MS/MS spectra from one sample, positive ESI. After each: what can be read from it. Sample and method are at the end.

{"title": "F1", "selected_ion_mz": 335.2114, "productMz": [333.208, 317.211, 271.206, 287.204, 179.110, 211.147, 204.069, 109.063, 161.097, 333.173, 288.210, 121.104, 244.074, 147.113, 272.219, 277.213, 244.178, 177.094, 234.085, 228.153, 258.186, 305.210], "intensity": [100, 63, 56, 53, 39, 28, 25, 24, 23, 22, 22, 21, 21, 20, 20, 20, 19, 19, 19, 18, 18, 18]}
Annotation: Tentative composition C20H29O4+. The selected precursor is its M+2 isotope peak. tR 4.6 min.

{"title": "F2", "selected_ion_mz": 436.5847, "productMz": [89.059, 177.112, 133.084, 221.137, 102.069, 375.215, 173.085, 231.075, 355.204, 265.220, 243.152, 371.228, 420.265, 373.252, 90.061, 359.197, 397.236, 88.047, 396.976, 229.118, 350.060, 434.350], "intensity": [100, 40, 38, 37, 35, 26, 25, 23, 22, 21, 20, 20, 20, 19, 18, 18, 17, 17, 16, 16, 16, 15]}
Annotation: Fragments with one fitting formula: 89.059 C4H9O2+. Possible markers: 89.059 (polyethylene glycol unit). Formula: undetermined. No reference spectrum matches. tR 3.7 min.

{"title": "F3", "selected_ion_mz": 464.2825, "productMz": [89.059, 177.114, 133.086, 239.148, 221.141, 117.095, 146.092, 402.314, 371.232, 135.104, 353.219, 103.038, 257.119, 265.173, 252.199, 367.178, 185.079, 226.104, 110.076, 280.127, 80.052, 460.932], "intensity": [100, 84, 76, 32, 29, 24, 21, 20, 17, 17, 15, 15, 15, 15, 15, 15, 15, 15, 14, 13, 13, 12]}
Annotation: Fragments with one fitting formula: 103.038 C4H7O3+, 89.059 C4H9O2+. Possible markers: 89.059 (polyethylene glycol unit). Formula: undetermined. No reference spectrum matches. tR 3.7 min.

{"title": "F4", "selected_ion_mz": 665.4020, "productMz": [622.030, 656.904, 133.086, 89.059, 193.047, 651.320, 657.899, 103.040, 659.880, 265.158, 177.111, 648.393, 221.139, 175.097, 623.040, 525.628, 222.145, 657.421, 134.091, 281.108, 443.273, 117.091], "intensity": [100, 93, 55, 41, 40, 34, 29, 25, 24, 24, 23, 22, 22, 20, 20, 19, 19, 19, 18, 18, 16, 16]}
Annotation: Fragments with one fitting formula: 89.059 C4H9O2+. Possible markers: 89.059 (polyethylene glycol unit). Formula: undetermined. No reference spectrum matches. tR 3.7 min.

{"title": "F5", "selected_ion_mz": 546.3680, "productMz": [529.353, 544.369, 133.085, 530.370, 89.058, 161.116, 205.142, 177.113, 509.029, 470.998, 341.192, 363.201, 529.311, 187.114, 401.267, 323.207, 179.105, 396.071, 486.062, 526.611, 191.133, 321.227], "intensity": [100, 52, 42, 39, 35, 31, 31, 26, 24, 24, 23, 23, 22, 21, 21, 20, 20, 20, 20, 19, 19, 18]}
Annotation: Fragments with one fitting formula: 89.058 C4H9O2+. Possible markers: 89.058 (polyethylene glycol unit). Formula: undetermined. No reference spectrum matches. tR 3.7 min.

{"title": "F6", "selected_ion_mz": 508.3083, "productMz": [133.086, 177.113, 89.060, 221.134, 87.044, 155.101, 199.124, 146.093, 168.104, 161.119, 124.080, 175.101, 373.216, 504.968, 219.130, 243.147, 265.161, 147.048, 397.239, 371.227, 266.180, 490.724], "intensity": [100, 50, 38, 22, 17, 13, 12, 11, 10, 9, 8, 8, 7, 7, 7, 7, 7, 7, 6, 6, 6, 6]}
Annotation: Tentative composition C24H46NO10+. Another ion of the same compound would help confirm this. tR 3.8 min.
Peaks: 397.239 = C18H37O9+; 371.227 = C16H35O9+; 265.161 = C19H21O+; 221.134 = C17H17+; 177.113 = C8H17O4+; 133.086 = C6H13O3+; 89.060 = C4H9O2+; 87.044 = C4H7O2+

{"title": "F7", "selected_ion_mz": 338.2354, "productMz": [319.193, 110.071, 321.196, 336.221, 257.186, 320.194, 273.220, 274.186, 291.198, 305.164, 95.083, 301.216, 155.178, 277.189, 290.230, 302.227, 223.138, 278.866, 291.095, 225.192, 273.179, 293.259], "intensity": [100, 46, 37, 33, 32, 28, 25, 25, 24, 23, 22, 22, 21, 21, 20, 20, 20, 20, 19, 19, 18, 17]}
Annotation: Neutral losses: CH4S to 290.230. Fragments with one fitting formula: 155.178 C11H23+. Formula: undetermined. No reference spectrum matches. tR 4.5 min.

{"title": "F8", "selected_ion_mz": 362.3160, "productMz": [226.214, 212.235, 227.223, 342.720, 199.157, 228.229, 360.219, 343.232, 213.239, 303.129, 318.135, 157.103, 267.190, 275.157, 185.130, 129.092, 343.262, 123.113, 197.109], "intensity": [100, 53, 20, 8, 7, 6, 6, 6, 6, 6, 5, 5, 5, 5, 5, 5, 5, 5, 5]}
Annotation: Ranked ion formulas (unconfirmed): C22H40N3O+ (46% of fragment height). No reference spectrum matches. tR 4.9 min.

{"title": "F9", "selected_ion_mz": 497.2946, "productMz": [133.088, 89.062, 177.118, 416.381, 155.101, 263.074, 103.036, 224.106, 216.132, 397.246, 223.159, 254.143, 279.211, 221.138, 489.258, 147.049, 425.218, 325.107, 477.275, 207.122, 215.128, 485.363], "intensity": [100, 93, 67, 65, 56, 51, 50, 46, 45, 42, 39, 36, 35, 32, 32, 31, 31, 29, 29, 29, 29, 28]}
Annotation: Tentative composition C23H45O11+. Another ion of the same compound would help confirm this. Some main peaks are unassigned, so the spectrum may be mixed. tR 3.8 min.

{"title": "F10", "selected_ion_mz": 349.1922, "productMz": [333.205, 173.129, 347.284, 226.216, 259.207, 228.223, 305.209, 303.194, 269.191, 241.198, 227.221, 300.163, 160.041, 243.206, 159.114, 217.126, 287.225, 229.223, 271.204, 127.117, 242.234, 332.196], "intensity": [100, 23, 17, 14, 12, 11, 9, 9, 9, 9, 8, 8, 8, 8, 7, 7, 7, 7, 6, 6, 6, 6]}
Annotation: Formula: undetermined. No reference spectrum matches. tR 4.6 min.

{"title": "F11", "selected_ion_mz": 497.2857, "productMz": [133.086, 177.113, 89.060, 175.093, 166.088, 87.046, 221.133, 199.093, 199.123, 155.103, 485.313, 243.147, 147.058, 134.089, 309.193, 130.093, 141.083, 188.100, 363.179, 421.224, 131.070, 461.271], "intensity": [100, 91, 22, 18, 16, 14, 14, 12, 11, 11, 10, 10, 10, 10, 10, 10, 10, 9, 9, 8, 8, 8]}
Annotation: Fragments with one fitting formula: 89.060 C4H9O2+, 87.046 C4H7O2+. Possible markers: 89.060 (polyethylene glycol unit). Formula: undetermined. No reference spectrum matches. tR 3.8 min.

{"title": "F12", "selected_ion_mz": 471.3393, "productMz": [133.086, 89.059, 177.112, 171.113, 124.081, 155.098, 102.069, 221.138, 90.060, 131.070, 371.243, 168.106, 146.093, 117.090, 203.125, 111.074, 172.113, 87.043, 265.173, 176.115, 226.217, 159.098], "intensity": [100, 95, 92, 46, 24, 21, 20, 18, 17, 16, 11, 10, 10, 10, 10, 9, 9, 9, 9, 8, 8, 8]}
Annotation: Fragments with one fitting formula: 89.059 C4H9O2+, 87.043 C4H7O2+. Possible markers: 89.059 (polyethylene glycol unit). Formula: undetermined. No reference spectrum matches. tR 4.1 min.

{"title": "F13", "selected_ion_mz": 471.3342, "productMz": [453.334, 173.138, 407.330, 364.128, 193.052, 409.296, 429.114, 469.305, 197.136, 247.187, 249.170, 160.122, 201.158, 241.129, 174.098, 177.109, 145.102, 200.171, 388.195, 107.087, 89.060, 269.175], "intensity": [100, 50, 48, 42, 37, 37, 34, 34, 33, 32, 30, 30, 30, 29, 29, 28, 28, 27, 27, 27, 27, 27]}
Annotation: Fragments with one fitting formula: 107.087 C8H11+, 89.060 C4H9O2+. Possible markers: 89.060 (polyethylene glycol unit). Formula: undetermined. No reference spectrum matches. tR 5.0 min.

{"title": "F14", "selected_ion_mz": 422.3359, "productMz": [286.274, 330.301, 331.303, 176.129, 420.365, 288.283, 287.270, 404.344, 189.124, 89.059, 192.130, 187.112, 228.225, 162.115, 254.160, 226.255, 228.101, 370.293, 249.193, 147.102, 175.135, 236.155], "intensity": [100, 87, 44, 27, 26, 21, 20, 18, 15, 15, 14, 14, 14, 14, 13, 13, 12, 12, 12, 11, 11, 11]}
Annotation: Fragments with one fitting formula: 89.059 C4H9O2+. Ranked ion formulas (unconfirmed): C24H44N3O3+ (71% of fragment height). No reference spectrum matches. tR 4.7 min.

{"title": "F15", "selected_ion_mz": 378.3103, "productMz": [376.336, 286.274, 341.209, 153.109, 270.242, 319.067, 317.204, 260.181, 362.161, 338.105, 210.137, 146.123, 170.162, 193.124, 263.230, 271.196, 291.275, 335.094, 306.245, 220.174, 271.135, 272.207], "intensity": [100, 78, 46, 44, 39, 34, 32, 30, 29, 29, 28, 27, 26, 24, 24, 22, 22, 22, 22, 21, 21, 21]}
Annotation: Formula: undetermined. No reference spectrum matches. tR 4.7 min.

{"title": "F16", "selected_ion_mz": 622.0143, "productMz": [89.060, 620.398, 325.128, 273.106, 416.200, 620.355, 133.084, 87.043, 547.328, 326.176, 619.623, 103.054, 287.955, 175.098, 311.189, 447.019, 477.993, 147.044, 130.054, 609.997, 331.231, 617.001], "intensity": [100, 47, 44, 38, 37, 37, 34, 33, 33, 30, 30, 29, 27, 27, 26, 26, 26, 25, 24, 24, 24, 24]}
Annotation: Fragments with one fitting formula: 89.060 C4H9O2+, 87.043 C4H7O2+. Possible markers: 89.060 (polyethylene glycol unit). Formula: undetermined. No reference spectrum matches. tR 4.4 min.

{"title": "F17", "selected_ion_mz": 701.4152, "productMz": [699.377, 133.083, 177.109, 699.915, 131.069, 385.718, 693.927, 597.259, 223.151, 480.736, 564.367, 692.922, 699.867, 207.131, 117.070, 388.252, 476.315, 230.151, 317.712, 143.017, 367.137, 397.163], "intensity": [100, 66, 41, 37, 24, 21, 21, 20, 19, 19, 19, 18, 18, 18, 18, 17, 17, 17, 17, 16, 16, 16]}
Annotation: Formula: undetermined. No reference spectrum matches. tR 3.7 min.

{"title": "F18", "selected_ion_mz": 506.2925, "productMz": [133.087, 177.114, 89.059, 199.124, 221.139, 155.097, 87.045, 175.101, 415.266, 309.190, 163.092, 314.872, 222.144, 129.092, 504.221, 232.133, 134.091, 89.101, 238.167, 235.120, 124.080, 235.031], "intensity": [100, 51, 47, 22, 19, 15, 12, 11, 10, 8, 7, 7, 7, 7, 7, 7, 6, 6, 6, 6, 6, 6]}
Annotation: Fragments with one fitting formula: 129.092 C7H13O2+, 89.059 C4H9O2+, 87.045 C4H7O2+. Possible markers: 89.059 (polyethylene glycol unit). Formula: undetermined. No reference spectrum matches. tR 3.8 min.

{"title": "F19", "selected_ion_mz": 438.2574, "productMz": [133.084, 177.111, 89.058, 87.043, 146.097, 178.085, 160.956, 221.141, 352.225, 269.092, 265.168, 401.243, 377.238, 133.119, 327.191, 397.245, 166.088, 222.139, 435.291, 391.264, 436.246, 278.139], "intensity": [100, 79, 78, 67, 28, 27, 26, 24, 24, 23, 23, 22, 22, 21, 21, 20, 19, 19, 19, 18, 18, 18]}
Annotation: Fragments with one fitting formula: 89.058 C4H9O2+, 87.043 C4H7O2+. Possible markers: 89.058 (polyethylene glycol unit). Formula: undetermined. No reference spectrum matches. tR 3.7 min.

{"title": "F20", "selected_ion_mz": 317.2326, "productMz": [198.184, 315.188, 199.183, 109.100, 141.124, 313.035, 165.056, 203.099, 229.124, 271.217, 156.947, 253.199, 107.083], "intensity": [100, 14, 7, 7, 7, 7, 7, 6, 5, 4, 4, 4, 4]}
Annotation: Formula: undetermined. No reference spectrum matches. tR 3.9 min.

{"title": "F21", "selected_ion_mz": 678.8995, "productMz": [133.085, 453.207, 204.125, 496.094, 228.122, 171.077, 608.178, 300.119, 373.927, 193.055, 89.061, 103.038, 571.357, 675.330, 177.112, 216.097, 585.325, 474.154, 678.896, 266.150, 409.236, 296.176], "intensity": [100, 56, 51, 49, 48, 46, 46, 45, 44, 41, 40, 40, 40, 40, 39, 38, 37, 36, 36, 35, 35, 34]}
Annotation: Fragments with one fitting formula: 103.038 C4H7O3+, 89.061 C4H9O2+. Possible markers: 89.061 (polyethylene glycol unit). Formula: undetermined. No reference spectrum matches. tR 3.7 min.

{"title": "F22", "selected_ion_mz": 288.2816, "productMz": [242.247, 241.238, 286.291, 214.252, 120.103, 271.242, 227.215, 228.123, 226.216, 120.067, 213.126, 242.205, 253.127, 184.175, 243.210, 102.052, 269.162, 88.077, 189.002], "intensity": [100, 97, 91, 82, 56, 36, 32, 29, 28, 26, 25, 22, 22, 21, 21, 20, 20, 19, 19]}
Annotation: Fragments with one fitting formula: 88.077 C4H10NO+. Formula: undetermined. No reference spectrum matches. tR 4.7 min.

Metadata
Species: Homo sapiens
Acquired on: maXis
Preparation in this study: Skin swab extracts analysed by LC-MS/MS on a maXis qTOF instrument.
Material: skin swab extract
Data set: skin swabs
